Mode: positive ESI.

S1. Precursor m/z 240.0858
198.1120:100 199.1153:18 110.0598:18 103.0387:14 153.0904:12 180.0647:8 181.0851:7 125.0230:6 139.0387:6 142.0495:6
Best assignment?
Best ion formula, uncertain: C11H14NO5+. This ion alone may not settle the call. Much of the strong signal is not assigned to this ion. RT 2.4 min.

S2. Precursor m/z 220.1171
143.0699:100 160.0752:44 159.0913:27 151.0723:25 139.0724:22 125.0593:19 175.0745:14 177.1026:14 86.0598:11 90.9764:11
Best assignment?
C9H18NO5+; most likely C9H14O5 as [M+NH4]+. No structure assigned. Much of the strong signal is not assigned to this ion. RT 2.4 min.

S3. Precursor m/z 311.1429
249.1064:100[C8H14N6NaO2+] 293.2104:12 311.1432:11[C10H20N6NaO4+ precursor] 250.1092:6
What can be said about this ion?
C10H20N6NaO4+; most likely C10H20N6O4 as [M+Na]+. No structure assigned. Class: Organooxygen compounds. This ion alone may not settle the call. (p = 0.89). RT 2.4 min.

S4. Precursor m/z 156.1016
86.0962:100[C5H12N+] 128.1067:89[C7H14NO+] 58.0653:80[C3H8N+] 156.1014:60[C8H14NO2+ precursor] 72.0807:55[C4H10N+] 97.0646:33[C6H9O+] 69.0698:23[C5H9+] 67.0542:20[C5H7+] 139.0751:18[C8H11O2+] 56.9649:17
Annotation?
[M+H]+ of C8H13NO2; a weak lead is Bemegride, CCC1(C)CC(=O)NC(=O)C1 or something close to it. (p = 0.54). RT 2.5 min.
Ranked candidates for C8H13NO2 [M+H]+: 0.34 Bemegride, CCC1(C)CC(=O)NC(=O)C1; 0.05 3,3-diethylpyrrolidine-2,5-dione, CCC1(CC)CC(=O)NC1=O; 0.61 not listed

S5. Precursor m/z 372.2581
89.0595:100[C4H9O2+] 327.1947:88 147.0649:74[C6H11O4+] 133.0856:71[C6H13O3+] 129.0543:61[C6H9O3+] 101.0596:51[C5H9O2+] 111.0438:45[C6H7O2+] 355.1855:22 71.0854:22[C5H11+] 57.0700:17[C4H9+]
What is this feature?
C16H38NO8+; most likely C16H34O8 as [M+NH4]+. No structure assigned. Class: Organooxygen compounds. A better scan would help confirm this. (p = 0.89). RT 2.5 min.
Ranked candidates for C16H34O8 [M+NH4]+: 0.16 CCOCCOCCOCCOCCOCCOCCOCCO; 0.84 not listed

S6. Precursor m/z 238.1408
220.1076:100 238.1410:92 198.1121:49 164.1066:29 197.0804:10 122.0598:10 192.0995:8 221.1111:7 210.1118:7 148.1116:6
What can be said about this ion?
Best ion formula, uncertain: C11H21NNaO3+. RT 2.5 min.

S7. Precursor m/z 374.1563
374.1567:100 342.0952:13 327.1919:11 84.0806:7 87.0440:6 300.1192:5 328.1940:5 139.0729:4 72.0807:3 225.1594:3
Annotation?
Best ion formula, uncertain: C18H25NNaO6+. A better scan would help confirm this. RT 2.5 min.

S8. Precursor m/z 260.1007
260.0996:100[C11H15N3NaO3+ precursor] 242.0895:17[C11H13N3NaO2+] 231.0647:13 205.0855:10 177.0906:10 104.0704:10[C4H10NO2+] 70.0651:7[C4H8N+] 128.1066:7[C7H14NO+] 217.0492:7 243.0647:6
What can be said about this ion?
Best ion formula, uncertain: C11H15N3NaO3+. This ion alone may not settle the call. (p = 0.53). RT 2.6 min.

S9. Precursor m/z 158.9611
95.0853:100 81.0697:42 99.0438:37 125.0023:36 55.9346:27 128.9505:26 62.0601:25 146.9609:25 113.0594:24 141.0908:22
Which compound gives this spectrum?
Likely iron adduct ion: FeC3H5NO3+. (p = 0.97). RT 2.6 min.

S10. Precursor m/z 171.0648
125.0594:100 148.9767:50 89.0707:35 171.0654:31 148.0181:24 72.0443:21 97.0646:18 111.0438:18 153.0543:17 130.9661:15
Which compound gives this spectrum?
C8H11O4+; most likely C8H10O4 as [M+H]+. No structure assigned. RT 2.6 min.

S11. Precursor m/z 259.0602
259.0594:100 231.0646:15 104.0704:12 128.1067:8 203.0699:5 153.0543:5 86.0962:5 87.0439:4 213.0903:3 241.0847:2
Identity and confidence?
Mass differences fit CO to 231.0646. Low-mass fragments fit 153.0543 C8H9O3+, 104.0704 C4H10NO2+, 87.0439 C4H7O2+. No confident formula. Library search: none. RT 2.6 min.

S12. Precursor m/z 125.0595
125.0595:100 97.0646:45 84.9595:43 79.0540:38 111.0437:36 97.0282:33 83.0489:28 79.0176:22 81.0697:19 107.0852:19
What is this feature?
Mass differences fit CO to 97.0646, C2H4 to 97.0282, C2H2O to 83.0489, CH2O2 to 79.0540. Low-mass fragments fit 111.0437 C6H7O2+, 97.0646 C6H9O+, 97.0282 C5H5O2+, 83.0489 C5H7O+, 81.0697 C6H9+, 79.0540 C6H7+, 79.0176 C5H3O+. No confident formula. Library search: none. RT 2.6 min.

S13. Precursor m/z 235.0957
217.0849:100[C13H13O3+] 189.0544:72[C11H9O3+] 235.0968:67[C13H15O4+ precursor] 217.0497:53 189.0901:38[C12H13O2+] 175.0746:37[C11H11O2+] 191.0697:32[C11H11O3+] 161.0957:21[C11H13O+] 207.0645:17[C11H11O4+] 185.0588:16[C12H9O2+]
What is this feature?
C13H15O4+; most likely C13H14O4 as [M+H]+. No structure assigned. (p = 0.81). RT 2.6 min.

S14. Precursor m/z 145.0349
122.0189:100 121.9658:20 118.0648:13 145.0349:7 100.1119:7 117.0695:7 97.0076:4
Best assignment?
No confident formula. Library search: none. RT 2.6 min.

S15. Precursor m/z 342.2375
86.0962:100[C5H12N+] 116.0703:62[C5H10NO2+] 199.1800:47[C11H23N2O+] 227.1750:14[C12H23N2O2+] 70.0650:12[C4H8N+] 213.0659:9 278.0490:7 325.1177:4
Which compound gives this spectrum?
[M+H]+ of C17H31N3O4; a weak lead is Ile-Ile-Pro, CCC(C)C(N)C(=O)NC(C(=O)N1CCCC1C(=O)O)C(C)CC or something close to it. Class: Carboxylic acids and derivatives. (p = 0.52). RT 2.6 min.
Ranked candidates for C17H31N3O4 [M+H]+: 0.25 Ile-Ile-Pro, CCC(C)C(N)C(=O)NC(C(=O)N1CCCC1C(=O)O)C(C)CC; 0.08 Ile-Leu-Pro, CCC(C)C(N)C(=O)NC(CC(C)C)C(=O)N1CCCC1C(=O)O; 0.05 Leu-Ile-Pro, CCC(C)C(NC(=O)C(N)CC(C)C)C(=O)N1CCCC1C(=O)O; 0.05 Leu-Leu-Pro, CC(C)CC(N)C(=O)NC(CC(C)C)C(=O)N1CCCC1C(=O)O; 0.57 not listed

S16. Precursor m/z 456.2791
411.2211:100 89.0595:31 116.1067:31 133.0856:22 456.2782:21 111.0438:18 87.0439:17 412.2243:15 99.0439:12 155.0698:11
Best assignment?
Mass differences fit C2H7N to 411.2211. Ranked ion formulas (unconfirmed): C20H42NO10+ (84% of fragment height). If C20H42NO10+: assigned ions: 411.2211 C18H35O10+, 155.0698 C8H11O3+, 133.0856 C6H13O3+, 111.0438 C6H7O2+, 99.0439 C5H7O2+, 89.0595 C4H9O2+, 87.0439 C4H7O2+. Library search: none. RT 2.7 min.

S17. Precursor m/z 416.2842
89.0594:100[C4H9O2+] 133.0856:70[C6H13O3+] 371.2262:45[C16H35O9+] 177.1116:26[C8H17O4+] 416.2839:13[C18H42NO9+ precursor] 372.2296:5 87.0438:4[C4H7O2+] 221.1380:4[C10H21O5+]
Annotation?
C18H42NO9+; most likely C18H38O9 as [M+NH4]+. No structure assigned. Class: Organooxygen compounds. (p = 0.84). RT 2.7 min.
Ranked candidates for C18H38O9 [M+NH4]+: 0.41 3,6,9,12,15,18,21,24-octaoxahexacosan-1-ol, CCOCCOCCOCCOCCOCCOCCOCCOCCO; 0.59 not listed

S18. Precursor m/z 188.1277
170.1170:100[C9H16NO2+] 125.0958:34[C8H13O+] 107.0852:25[C8H11+] 97.1009:24[C7H13+] 135.0801:22[C9H11O+] 142.1223:20[C8H16NO+] 153.0906:18[C9H13O2+] 128.1066:11[C7H14NO+] 146.1171:11[C7H16NO2+] 83.0853:10[C6H11+]
Annotation?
Tentatively 9-amino-9-oxononanoic acid, NC(=O)CCCCCCCC(=O)O (C9H17NO3, [M+H]+). Class: Fatty Acyls. (p = 0.51). RT 2.7 min.
Ranked candidates for C9H17NO3 [M+H]+: 0.51 9-amino-9-oxononanoic acid, NC(=O)CCCCCCCC(=O)O; 0.07 8-amino-7-oxononanoic acid, CC(N)C(=O)CCCCCC(=O)O; 0.05 8-amino-2-methyl-8-oxooctanoic acid, CC(CCCCCC(N)=O)C(=O)O; 0.37 not listed

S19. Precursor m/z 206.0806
108.0441:100[C6H6NO+] 101.0595:66[C5H9O2+] 180.1014:53 120.0805:41[C8H10N+] 55.0544:35[C4H7+] 122.0597:34[C7H8NO+] 162.0909:23[C10H12NO+] 150.0909:21[C9H12NO+] 80.0492:19[C5H6N+] 84.9594:19
Best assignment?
C11H12NO3+; most likely C11H11NO3 as [M+H]+. No structure assigned. A better scan would help confirm this. (p = 0.76). RT 2.7 min.

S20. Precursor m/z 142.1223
142.1223:100[C8H16NO+ precursor] 97.1010:97[C7H13+] 125.0958:69[C8H13O+] 83.0853:68[C6H11+] 120.0232:48 55.0544:37[C4H7+] 125.0230:32 100.1118:23[C6H14N+] 97.0646:20[C6H9O+] 86.0598:18[C4H8NO+]
What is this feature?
C8H16NO+; most likely C8H15NO as [M+H]+. No structure assigned. (p = 0.72). RT 2.7 min.

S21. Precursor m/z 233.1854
170.1171:100[C9H16NO2+] 174.0545:50 130.0648:16 205.0855:16 188.1277:14[C9H18NO3+] 177.0903:8 191.0693:7 135.0802:7 107.0852:6[C8H11+] 153.0905:6
What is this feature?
The ion is C11H25N2O3+. A better scan would help confirm this. (p = 0.95). RT 2.7 min.
Ranked candidates for C11H21NO3 [M+NH4]+: 0.15 7-(butanoylamino)heptanoic acid, CCCC(=O)NCCCCCCC(=O)O; 0.85 not listed

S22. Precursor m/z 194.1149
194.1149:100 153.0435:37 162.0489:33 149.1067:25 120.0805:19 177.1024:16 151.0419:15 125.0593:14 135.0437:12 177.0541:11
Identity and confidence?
Low-mass fragments fit 149.1067 C9H13N2+, 120.0805 C8H10N+. Often a marker: 120.0805 (phenylalanine immonium); isomers are possible. No confident formula. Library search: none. RT 2.8 min.

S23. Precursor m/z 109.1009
87.0038:100 67.0542:94[C5H7+] 109.1009:87[C8H13+ precursor] 81.0697:35[C6H9+] 96.0091:15 53.0388:11[C4H5+] 77.9985:9 79.0541:8[C6H7+] 86.0061:7 55.0544:5[C4H7+]
Which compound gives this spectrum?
The ion is C8H13+. (p = 1.00). RT 2.8 min.

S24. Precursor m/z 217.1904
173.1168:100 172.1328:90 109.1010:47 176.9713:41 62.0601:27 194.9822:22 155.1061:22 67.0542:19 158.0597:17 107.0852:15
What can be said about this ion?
Mass differences fit C2H7N to 172.1328. Low-mass fragments fit 172.1328 C9H18NO2+, 62.0601 C2H8NO+. No confident formula. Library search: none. RT 2.8 min.

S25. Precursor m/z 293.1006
257.0802:100[C15H13O4+] 261.0388:39 275.0908:32[C15H15O5+] 229.0855:25[C14H13O3+] 233.0438:20[C12H9O5+] 201.0908:10[C13H13O2+] 258.0840:9 239.0696:7[C15H11O3+] 247.0604:6[C13H11O5+] 213.0907:6[C14H13O2+]
Best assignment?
[M+H]+ of C15H16O6; a weak lead is Altenuene, COc1cc(O)c2c(c1)C1=CC(O)C(O)CC1(C)OC2=O or something close to it. (p = 0.60). RT 2.8 min.
Ranked candidates for C15H16O6 [M+H]+: 0.41 Altenuene, COc1cc(O)c2c(c1)C1=CC(O)C(O)CC1(C)OC2=O; 0.59 not listed

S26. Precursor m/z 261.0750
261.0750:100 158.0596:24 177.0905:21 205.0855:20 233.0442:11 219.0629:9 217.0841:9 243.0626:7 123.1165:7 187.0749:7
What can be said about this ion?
Mass differences fit C2H4 to 233.0442, C2H2O3 to 187.0749. No confident formula. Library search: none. RT 2.8 min.

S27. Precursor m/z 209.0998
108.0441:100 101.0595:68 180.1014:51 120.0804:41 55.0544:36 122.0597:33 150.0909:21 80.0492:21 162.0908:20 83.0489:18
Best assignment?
The ion is C11H14NO3+. The selected precursor is its M+1 isotope peak. (p = 0.97). RT 2.8 min.

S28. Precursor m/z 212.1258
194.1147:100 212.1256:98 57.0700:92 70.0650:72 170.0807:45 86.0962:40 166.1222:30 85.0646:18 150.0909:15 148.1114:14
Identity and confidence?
Mass differences fit H2O to 194.1147. Low-mass fragments fit 170.0807 C8H12NO3+, 166.1222 C10H16NO+, 150.0909 C9H12NO+, 148.1114 C10H14N+, 86.0962 C5H12N+, 85.0646 C5H9O+, 70.0650 C4H8N+, 57.0700 C4H9+. Often a marker: 86.0962 (leucine or isoleucine immonium), 70.0650 (proline immonium); isomers are possible. No confident formula. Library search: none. RT 2.8 min.

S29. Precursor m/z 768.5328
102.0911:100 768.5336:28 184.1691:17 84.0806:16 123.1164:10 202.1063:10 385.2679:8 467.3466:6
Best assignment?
Low-mass fragments fit 123.1164 C9H15+, 102.0911 C5H12NO+, 84.0806 C5H10N+. Often a marker: 84.0806 (lysine or pipecolate immonium); isomers are possible. No confident formula. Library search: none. RT 2.8 min.

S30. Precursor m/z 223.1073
163.0862:100[C9H11N2O+] 145.0756:41[C9H9N2+] 159.9688:19 205.0493:18 181.0849:17[C10H13O3+] 177.0541:14[C10H9O3+] 113.9634:13 183.1012:12[C10H15O3+] 205.1009:12 141.9582:12
Identity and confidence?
C11H15N2O3+; most likely C11H14N2O3 as [M+H]+. No structure assigned. (p = 0.75). RT 2.8 min.

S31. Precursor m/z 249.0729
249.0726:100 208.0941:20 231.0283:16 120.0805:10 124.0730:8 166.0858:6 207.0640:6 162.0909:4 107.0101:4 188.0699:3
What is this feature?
No confident formula. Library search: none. RT 2.9 min.

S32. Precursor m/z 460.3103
89.0595:100[C4H9O2+] 133.0856:68[C6H13O3+] 415.2523:31[C18H39O10+] 177.1117:22[C8H17O4+] 460.3101:12[C20H46NO10+ precursor] 216.0973:5 87.0439:5[C4H7O2+] 221.1373:4[C10H21O5+] 105.0656:4
What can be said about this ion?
Tentatively PEG-10EO, CCOCCOCCOCCOCCOCCOCCOCCOCCOCCO (C20H42O10, [M+NH4]+). Class: Organooxygen compounds. (p = 0.54). RT 2.9 min.
Ranked candidates for C20H42O10 [M+NH4]+: 0.54 PEG-10EO, CCOCCOCCOCCOCCOCCOCCOCCOCCOCCO; 0.46 not listed

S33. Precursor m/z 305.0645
113.0594:100 219.0646:68[C12H11O4+] 221.0439:51[C11H9O5+] 191.0698:51[C11H11O3+] 243.0645:46[C14H11O4+] 305.0649:42[C15H13O7+ precursor] 263.0544:41[C13H11O6+] 259.0595:27[C14H11O5+] 287.0542:26[C15H11O6+] 193.0491:18[C10H9O4+]
Identity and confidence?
The ion is C15H13O7+. (p = 1.00). RT 2.9 min.

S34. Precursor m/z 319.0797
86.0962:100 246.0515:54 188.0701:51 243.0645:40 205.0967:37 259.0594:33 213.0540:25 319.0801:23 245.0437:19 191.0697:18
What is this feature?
Likely metal adduct ion. (p = 0.57). RT 2.9 min.

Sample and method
Organism: Alternaria
Instrument: Q Exactive
Preparation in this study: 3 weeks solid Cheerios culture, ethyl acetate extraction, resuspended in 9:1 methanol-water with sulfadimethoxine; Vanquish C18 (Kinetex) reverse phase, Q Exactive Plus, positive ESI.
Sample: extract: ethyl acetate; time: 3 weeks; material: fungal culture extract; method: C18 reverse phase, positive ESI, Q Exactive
Title: Chemical and Genetic Fungal Diversity
